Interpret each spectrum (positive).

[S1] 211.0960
[169.0856 68] <C9H13O3+ (C2H2O lost)>,
[164.9858 6],
[155.9800 8],
[154.0621 100] <C8H10O3+•>,
[141.9692 9],
[137.0595 7] <C8H9O2+ (C3H6O2 lost)>,
[90.0173 9],
[88.0214 14],
[86.0962 8],
[70.0650 8]
ID: Tentatively 3',4',5'-Trimethoxyacetophenone, COc1cc(C(C)=O)cc(OC)c1OC (C11H14O4, [M+H]+). Class: Organooxygen compounds. Eluted at 425 s.
Ranked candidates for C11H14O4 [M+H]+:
3',4',5'-Trimethoxyacetophenone, COc1cc(C(C)=O)cc(OC)c1OC: 61%
(2,6-dimethoxy-4-methylphenyl) acetate, COc1cc(C)cc(OC)c1OC(C)=O: 3%
1-(2-hydroxy-3,5-dimethoxy-4-methylphenyl)ethanone, COc1cc(C(C)=O)c(O)c(OC)c1C: 3%
not listed: 33%

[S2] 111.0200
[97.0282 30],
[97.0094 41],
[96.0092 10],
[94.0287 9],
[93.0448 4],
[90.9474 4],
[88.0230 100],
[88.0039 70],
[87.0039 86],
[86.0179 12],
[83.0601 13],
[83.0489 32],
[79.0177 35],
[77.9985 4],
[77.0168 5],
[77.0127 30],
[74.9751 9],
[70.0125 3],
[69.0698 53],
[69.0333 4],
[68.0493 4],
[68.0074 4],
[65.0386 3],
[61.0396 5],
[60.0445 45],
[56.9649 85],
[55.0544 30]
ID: Not annotated. Eluted at 262 s.

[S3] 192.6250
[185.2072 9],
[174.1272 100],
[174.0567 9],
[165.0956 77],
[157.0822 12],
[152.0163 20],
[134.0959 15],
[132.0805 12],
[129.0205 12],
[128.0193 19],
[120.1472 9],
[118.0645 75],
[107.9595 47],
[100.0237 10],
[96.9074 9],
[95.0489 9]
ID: No confident match or formula. Eluted at 415 s.

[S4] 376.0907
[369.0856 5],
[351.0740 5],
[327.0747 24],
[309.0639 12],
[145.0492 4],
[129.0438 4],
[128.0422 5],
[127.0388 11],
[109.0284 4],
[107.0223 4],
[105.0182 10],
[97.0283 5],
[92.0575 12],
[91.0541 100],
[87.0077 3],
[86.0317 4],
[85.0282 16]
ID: Small ions: 127.0388 C6H7O3+, 105.0182 C3H5O4+, 91.0541 C7H7+, 85.0282 C4H5O2+. Possible markers: 91.0541 (benzyl or tropylium). Eluted at 295 s.

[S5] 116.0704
[116.0704 26] <C5H10NO2+ precursor>,
[88.0214 10],
[70.0651 100] <C4H8N+ pyrrolinium (proline/pyrrolidine immonium)>,
[59.9904 10]
ID: [M+H]+ of C5H9NO2, probably Proline, O=C(O)C1CCCN1. Class: Carboxylic acids and derivatives. Eluted at 546 s.
Ranked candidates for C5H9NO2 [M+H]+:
Proline, O=C(O)C1CCCN1: 78%
2-(prop-1-enylamino)acetic acid, CC=CNCC(=O)O: 4%
not listed: 18%

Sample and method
Organism: Nicotiana benthamiana
Mass spectrometer: Q Exactive
Preparation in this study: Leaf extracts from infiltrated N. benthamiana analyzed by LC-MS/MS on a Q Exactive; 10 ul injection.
This injection: material: leaf; genotype: expressing PmOMT4; treatment: no labeled substrate
Project: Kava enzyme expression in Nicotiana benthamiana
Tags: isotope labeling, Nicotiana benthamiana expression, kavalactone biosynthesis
